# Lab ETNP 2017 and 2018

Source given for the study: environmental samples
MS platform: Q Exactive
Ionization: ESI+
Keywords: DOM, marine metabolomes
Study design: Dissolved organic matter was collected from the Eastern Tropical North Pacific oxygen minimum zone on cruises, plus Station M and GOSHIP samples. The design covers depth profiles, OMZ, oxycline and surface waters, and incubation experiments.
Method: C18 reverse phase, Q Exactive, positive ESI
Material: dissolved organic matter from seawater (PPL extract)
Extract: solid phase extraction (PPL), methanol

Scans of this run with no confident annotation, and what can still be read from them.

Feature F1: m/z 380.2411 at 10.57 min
81.0701 12 C6H9+
93.0700 6 C7H9+
95.0856 12 C7H11+
99.0442 7 C5H7O2+
107.0856 6 C8H11+
111.0441 8 C6H7O2+
119.0857 5 C9H11+
121.1012 5 C9H13+
133.1013 5 C10H13+
151.0753 7 C9H11O2+
175.1481 9 C13H19+
207.1745 7 C14H23O+
217.1587 7
235.1694 26 C15H23O2+
249.1855 5 C16H25O2+
252.1959 10 C15H26NO2+
267.1954 100 C16H27O3+
380.2431 20 precursor
Assignment: Tentatively 5-methoxy-5-oxo-2-(tridecanoylamino)pentanoic acid, CCCCCCCCCCCCC(=O)NC(CCC(=O)OC)C(=O)O or a related isomer (C19H35NO5, [M+Na]+). Likely class: Carboxylic acids and derivatives. Another ion of the same compound would help confirm this. (p = 0.52)

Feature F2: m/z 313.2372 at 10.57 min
81.0700 6 C6H9+
83.0856 4 C6H11+
91.0542 62 C7H7+
95.0855 8 C7H11+
109.1012 5 C8H13+
121.1012 4 C9H13+
133.1012 5 C10H13+
147.1168 5 C11H15+
149.0234 29
161.1326 5 C12H17+
165.1274 5 C11H17O+
217.1952 10 C16H25+
227.1796 6 C17H23+
235.2057 14 C16H27O+
245.1899 10 C17H25O+
263.2004 100 C17H27O2+
281.2109 19 C17H29O3+
299.2211 5 C17H31O4+
Assignment: A weak lead: FA 17:2;O2 methyl ester, C18H32O4, [M+H]+. (p = 0.54)

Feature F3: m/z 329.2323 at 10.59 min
81.0700 37 C6H9+
83.0493 21 C5H7O+
95.0856 36 C7H11+
97.0648 16 C6H9O+
101.0597 10 C5H9O2+
107.0855 11 C8H11+
109.1013 12 C8H13+
111.0441 100 C6H7O2+
115.0754 69 C6H11O2+
121.1013 10 C9H13+
129.0546 57 C6H9O3+
135.1168 10 C10H15+
143.0703 59 C7H11O3+
161.0809 68 C7H13O4+
181.0858 9
201.1638 12 C15H21+
294.2507 26
297.2062 21 C17H29O4+
Assignment: Ion C18H33O5+, likely [M+H]+ of C18H32O5; structure open. (p = 0.85)

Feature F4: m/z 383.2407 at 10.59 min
81.0701 9 C6H9+
83.0857 6 C6H11+
91.0542 5 C7H7+
93.0700 6 C7H9+
95.0854 11 C7H11+
107.0855 6 C8H11+
109.1011 10 C8H13+
121.1013 8 C9H13+
123.1170 6 C9H15+
135.1165 5 C10H15+
273.1275 17
290.1307 5
295.1112 6
305.2483 5
333.2430 11
351.1743 6
368.1770 30
383.2417 100 precursor
Assignment: Ion C19H36NaO6+, likely [M+Na]+ of C19H36O6; structure open. Another ion of the same compound would help confirm this. (p = 0.83)

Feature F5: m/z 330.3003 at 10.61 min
81.0701 7 C6H9+
83.0857 3
95.0856 7 C7H11+
97.1013 4
109.1012 5 C8H13+
120.1019 8
121.1012 3
123.1168 7 C9H15+
147.1169 4
161.1327 4
217.1953 4 C16H25+
235.2058 5 C16H27O+
245.1901 3
254.2479 100 C16H32NO+
263.2005 20
281.2112 3
295.2262 6
299.2215 14
Assignment: Ion formula probably C19H40NO3+. (p = 0.82)

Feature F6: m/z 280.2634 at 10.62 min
81.0701 91 C6H9+
83.0857 45 C6H11+
93.0699 27 C7H9+
95.0856 100 C7H11+
97.1012 36 C7H13+
107.0855 23 C8H11+
109.1012 66 C8H13+
119.0856 22 C9H11+
121.1012 29 C9H13+
123.1168 31 C9H15+
133.1012 32 C10H13+
135.1169 22 C10H15+
149.0235 74
150.0268 68
161.1325 24
245.2263 55 C18H29+
263.2369 56 C18H31O+
280.2635 39 precursor
Assignment: A weak lead: FA 18:2 amide, C18H33NO, [M+H]+. (p = 0.60)

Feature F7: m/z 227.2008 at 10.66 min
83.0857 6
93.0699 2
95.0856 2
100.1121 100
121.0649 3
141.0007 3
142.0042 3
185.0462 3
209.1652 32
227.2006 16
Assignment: The ion is C14H27O2+. A better scan would help confirm this. Some main peaks are unassigned, so the spectrum may be mixed.

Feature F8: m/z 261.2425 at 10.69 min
81.0700 3
85.1013 33 C6H13+
89.0598 100
93.0698 2
95.0855 3
97.1013 2
107.0703 75 C4H11O3+
109.1012 3
121.1011 4
133.1011 3
135.1167 3
145.1013 2
149.0236 4
159.1168 2
163.1482 2
243.1741 2
243.2105 3
Assignment: [M+H]+ of C15H32O3; probably 2-(2-undecoxyethoxy)ethanol, CCCCCCCCCCCOCCOCCO or a near isomer. Likely class: Organooxygen compounds. (p = 0.71).
Chance of each structure for C15H32O3 [M+H]+: 2-(2-undecoxyethoxy)ethanol, CCCCCCCCCCCOCCOCCO, p=71%; other, p=29%

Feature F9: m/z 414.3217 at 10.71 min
85.1013 19 C6H13+
89.0598 46
91.0543 3
93.0699 9 C7H9+
121.0648 72 C8H9O+
133.0860 25
147.0806 6 C10H11O+
165.0911 47 C10H13O2+
177.1124 7
183.1017 5 C10H15O3+
209.1173 12 C12H17O3+
226.1804 4
227.1277 3
247.2055 5
271.1539 100 C14H23O5+
291.2315 6
347.2581 6 C22H35O3+
397.2948 7 C23H41O5+
Assignment: Ion C23H44NO5+, likely [M+NH4]+ of C23H40O5; structure open. (p = 1.00).
Chance of each structure for C23H40O5 [M+NH4]+: CCCCCCC(C)(C)c1ccc(OCCOCCOCCOCCO)cc1, p=30%; other, p=70%

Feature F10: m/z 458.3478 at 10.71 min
85.1013 25 C6H13+
89.0598 87
93.0699 11 C7H9+
95.0856 6 C7H11+
109.1012 5 C8H13+
121.0648 85 C8H9O+
133.0859 65
147.0806 13 C10H11O+
149.0963 5 C10H13O+
165.0911 53 C10H13O2+
177.1127 10
209.1173 24 C12H17O3+
227.1280 6 C12H19O4+
247.2056 18 C17H27O+
291.2314 22
315.1802 100 C16H27O6+
391.2823 6
441.3210 25 C25H45O6+
Assignment: Tentatively CCCCCCCCCc1ccc(OCCOCCOCCOCCOCCO)cc1 or a related isomer (C25H44O6, [M+NH4]+). Likely class: Benzene and substituted derivatives. (p = 0.51).
Chance of each structure for C25H44O6 [M+NH4]+: CCCCCCC(C)(C)c1ccc(OCCOCCOCCOCCOCCO)cc1, p=28%; CCCCCCCCCc1ccc(OCCOCCOCCOCCOCCO)cc1, p=14%; other, p=58%

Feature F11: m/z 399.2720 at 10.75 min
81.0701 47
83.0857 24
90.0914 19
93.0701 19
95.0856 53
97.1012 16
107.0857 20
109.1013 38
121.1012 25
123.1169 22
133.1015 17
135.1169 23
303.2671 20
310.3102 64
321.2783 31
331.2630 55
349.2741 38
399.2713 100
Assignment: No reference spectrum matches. No formula scored well. Low-mass fragments fit 135.1169 C10H15+, 133.1015 C10H13+, 123.1169 C9H15+, 121.1012 C9H13+, 109.1013 C8H13+, 107.0857 C8H11+, 97.1012 C7H13+, 95.0856 C7H11+, 93.0701 C7H9+, 90.0914 C4H12NO+, 83.0857 C6H11+, 81.0701 C6H9+.

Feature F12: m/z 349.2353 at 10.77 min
81.0700 10 C6H9+
93.0700 4 C7H9+
95.0855 12 C7H11+
97.1014 4 C7H13+
107.0857 5 C8H11+
109.1013 10 C8H13+
121.1011 6 C9H13+
123.1168 5 C9H15+
133.1013 4 C10H13+
135.1169 5 C10H15+
149.0236 8
149.1327 4 C11H17+
173.1331 4 C13H17+
241.1950 9 C18H25+
313.2521 10
317.2104 6
331.2631 8
349.2350 100 precursor
Assignment: Ion C19H34NaO4+, likely [M+Na]+ of C19H34O4; structure open. Another ion of the same compound would help confirm this. (p = 0.80)

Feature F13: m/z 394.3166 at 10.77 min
81.0702 22 C6H9+
85.0649 100 C5H9O+
93.0700 12 C7H9+
95.0856 23 C7H11+
99.0805 21 C6H11O+
107.0856 9 C8H11+
109.1012 21 C8H13+
111.0442 13 C6H7O2+
113.0962 96 C7H13O+
119.0859 9 C9H11+
121.1012 9 C9H13+
127.1121 10 C8H15O+
147.1168 11 C11H15+
149.0235 100
189.1639 10 C14H21+
249.1852 47
266.2114 12
281.2108 41 C17H29O3+
Assignment: Ion formula probably C20H44NO6+. (p = 0.54).
Chance of each structure for C20H40O6 [M+NH4]+: 2-hydroxybutyl 9,10,16-trihydroxyhexadecanoate, CCC(O)COC(=O)CCCCCCCC(O)C(O)CCCCCCO, p=4%; 1-hydroxybutan-2-yl 9,10,16-trihydroxyhexadecanoate, CCC(CO)OC(=O)CCCCCCCC(O)C(O)CCCCCCO, p=3%; (3-hydroxy-2-methylpropyl) 9,10,16-trihydroxyhexadecanoate, CC(CO)COC(=O)CCCCCCCC(O)C(O)CCCCCCO, p=3%; other, p=90%

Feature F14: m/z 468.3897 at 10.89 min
85.1013 16 C6H13+
87.0442 2
89.0598 100
97.1013 4
107.0703 2
111.1168 3
117.0910 3
133.0860 50
177.1123 15
195.1231 3
213.2214 2
239.1491 2
257.2475 8 C16H33O2+
283.1750 14 C12H27O7+
301.2737 3
451.3630 19 C24H51O7+
Assignment: Ion C24H54NO7+, likely [M+NH4]+ of C24H50O7; structure open. Likely class: Organooxygen compounds. (p = 0.82).
Chance of each structure for C24H50O7 [M+NH4]+: Hexaethylene glycol monododecyl ether, CCCCCCCCCCCCOCCOCCOCCOCCOCCOCCO, p=38%; CCCCCCCCCCC(C)OCCOCCOCCOCCOCCOCCO (in silico), p=5%; other, p=57%

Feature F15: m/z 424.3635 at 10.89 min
85.1013 18 C6H13+
89.0598 100
97.1012 4
99.1168 2
107.0703 2
111.1169 3
117.0910 2
133.0859 55
151.0965 4 C6H15O4+
177.1122 11
195.1227 3
239.1490 18 C10H23O6+
257.2475 5
407.3369 23 C22H47O6+
Assignment: [M+NH4]+ of C22H46O6; probably Laureth-5, CCCCCCCCCCCCOCCOCCOCCOCCOCCO or a near isomer. Likely class: Organooxygen compounds. (p = 0.82).
Chance of each structure for C22H46O6 [M+NH4]+: Laureth-5, CCCCCCCCCCCCOCCOCCOCCOCCOCCO, p=82%; other, p=18%

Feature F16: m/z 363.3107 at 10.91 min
85.1013 17 C6H13+
89.0598 100
97.1013 3
107.0703 6 C4H11O3+
133.0860 36
151.0966 5 C6H15O4+
177.1123 6
195.1227 19 C8H19O5+
363.3097 5 precursor
Assignment: Tentatively 3,6,9,12-Tetraoxatetracosan-1-ol, CCCCCCCCCCCCOCCOCCOCCOCCO or a related isomer (C20H42O5, [M+H]+). Likely class: Organooxygen compounds. (p = 0.58).
Chance of each structure for C20H42O5 [M+H]+: 3,6,9,12-Tetraoxatetracosan-1-ol, CCCCCCCCCCCCOCCOCCOCCOCCO, p=30%; 2-[2-[2-[2-(3-methylundecoxy)ethoxy]ethoxy]ethoxy]ethanol, CCCCCCCCC(C)CCOCCOCCOCCOCCO, p=3%; other, p=67%

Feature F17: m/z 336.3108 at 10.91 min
85.1013 18 C6H13+
89.0597 100
97.1012 3
107.0703 6 C4H11O3+
133.0859 32
151.0965 71 C6H15O4+
257.2474 2
319.2840 21 C18H39O4+
Assignment: [M+NH4]+ of C18H38O4; probably Triethylene Glycol Monododecyl Ether, CCCCCCCCCCCCOCCOCCOCCO or a near isomer. Likely class: Organooxygen compounds. (p = 0.72).
Chance of each structure for C18H38O4 [M+NH4]+: Triethylene Glycol Monododecyl Ether, CCCCCCCCCCCCOCCOCCOCCO, p=72%; 2-[2-[2-(10-methylundecoxy)ethoxy]ethoxy]ethanol, CC(C)CCCCCCCCCOCCOCCOCCO, p=6%; 2-[2-[2-(3-methylundecoxy)ethoxy]ethoxy]ethanol, CCCCCCCCC(C)CCOCCOCCOCCO, p=5%; 2-[2-[2-(9-methylundecoxy)ethoxy]ethoxy]ethanol, CCC(C)CCCCCCCCOCCOCCOCCO, p=4%; 2-[2-[2-(5-methylundecoxy)ethoxy]ethoxy]ethanol, CCCCCCC(C)CCCCOCCOCCOCCO, p=3%; other, p=10%

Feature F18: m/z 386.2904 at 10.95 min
81.0701 29 C6H9+
83.0857 17 C6H11+
84.0445 27 C4H6NO+
95.0856 38 C7H11+
97.1013 18 C7H13+
98.0601 19 C5H8NO+
109.1012 24 C8H13+
116.0707 44 C5H10NO2+
121.1012 17 C9H13+
123.1169 16 C9H15+
135.1169 17 C10H15+
144.0656 84 C6H10NO3+
149.1325 12 C11H17+
158.0813 25 C7H12NO3+
176.0919 56 C7H14NO4+
291.2681 13 C20H35O+
319.2631 34
337.2737 100
Assignment: The ion is C21H40NO5+. (p = 0.96)

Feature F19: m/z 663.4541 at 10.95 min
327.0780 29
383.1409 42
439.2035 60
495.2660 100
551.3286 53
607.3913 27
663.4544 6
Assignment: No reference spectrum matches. Formula candidates: C42H64O4P+, score 0.64. Top candidate: [M+H]+ of C42H63O4P. Assuming C42H64O4P+: peaks explained: 607.3913 C38H56O4P+, 551.3286 C34H48O4P+, 495.2660 C30H40O4P+, 439.2035 C26H32O4P+, 383.1409 C22H24O4P+, 327.0780 C18H16O4P+. Neutral losses: C4H8 to 607.3913.

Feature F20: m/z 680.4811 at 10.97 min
327.0780 16 C18H16O4P+
383.1411 35 C22H24O4P+
439.2036 58 C26H32O4P+
495.2661 100 C30H40O4P+
551.3287 54 C34H48O4P+
607.3912 52 C38H56O4P+
663.4543 31 C42H64O4P+
Assignment: [M+NH4]+ of C42H63O4P, probably Tris(2,4-di-tert-butylphenyl)phosphate, CC(C)(C)c1ccc(OP(=O)(Oc2ccc(C(C)(C)C)cc2C(C)(C)C)Oc2ccc(C(C)(C)C)cc2C(C)(C)C)c(C(C)(C)C)c1. Likely class: Organic phosphoric acids and derivatives. (p = 0.84).
Chance of each structure for C42H63O4P [M+NH4]+: Tris(2,4-di-tert-butylphenyl)phosphate, CC(C)(C)c1ccc(OP(=O)(Oc2ccc(C(C)(C)C)cc2C(C)(C)C)Oc2ccc(C(C)(C)C)cc2C(C)(C)C)c(C(C)(C)C)c1, p=84%; other, p=16%

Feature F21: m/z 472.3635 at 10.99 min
81.0701 33 C6H9+
83.0857 20 C6H11+
91.0543 100 C7H7+
93.0700 18 C7H9+
95.0856 49 C7H11+
107.0855 15 C8H11+
109.1012 38 C8H13+
111.1169 57 C8H15+
121.1012 25 C9H13+
123.1168 21 C9H15+
133.1013 15 C10H13+
135.1169 22 C10H15+
199.1692 20 C12H23O2+
345.2789 48 C23H37O2+
373.2740 55 C24H37O3+
377.3056 15 C24H41O3+
391.2838 89 C24H39O4+
405.2941 27
Assignment: Ion formula probably C26H50NO6+. (p = 0.56)

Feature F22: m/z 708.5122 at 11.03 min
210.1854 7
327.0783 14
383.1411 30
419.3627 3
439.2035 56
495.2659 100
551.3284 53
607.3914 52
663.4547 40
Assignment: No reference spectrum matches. Formula candidates: C44H71NO4P+, score 0.19. Neutral losses: C2H7N to 663.4547.

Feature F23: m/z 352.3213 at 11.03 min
79.0544 7 C6H7+
81.0701 58 C6H9+
83.0857 26 C6H11+
93.0699 12 C7H9+
95.0856 66 C7H11+
97.1012 19 C7H13+
107.0857 15 C8H11+
109.1013 39 C8H13+
121.1013 19 C9H13+
123.1168 24 C9H15+
135.1168 16 C10H15+
137.1326 11 C10H17+
149.1325 12 C11H17+
173.1331 9 C13H17+
307.2989 10 C21H39O+
317.2838 19 C22H37O+
335.2943 100 C22H39O2+
352.3238 24 precursor
Assignment: A weak lead: FA 22:3, C22H38O2, [M+NH4]+. (p = 0.54)

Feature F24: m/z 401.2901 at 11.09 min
81.0701 17 C6H9+
95.0856 19 C7H11+
97.1012 11 C7H13+
107.0857 11 C8H11+
109.1012 16 C8H13+
111.0441 50 C6H7O2+
115.0755 26 C6H11O2+
121.1013 18 C9H13+
129.0547 28 C6H9O3+
135.1168 17 C10H15+
143.0704 26 C7H11O3+
161.0810 25 C7H13O4+
319.2632 44 C21H35O2+
334.2821 18
351.2889 25
352.2931 54
371.0464 12
386.0703 100
Assignment: Ion C22H41O6+, likely [M+H]+ of C22H40O6; structure open. Likely class: Fatty Acyls. A better scan would help confirm this. (p = 0.91)

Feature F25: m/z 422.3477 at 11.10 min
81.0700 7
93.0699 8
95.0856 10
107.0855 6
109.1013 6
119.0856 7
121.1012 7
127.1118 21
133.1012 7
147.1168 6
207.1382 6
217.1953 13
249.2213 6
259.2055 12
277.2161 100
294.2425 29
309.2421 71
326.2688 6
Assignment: Ion formula probably C22H48NO6+. A better scan would help confirm this.
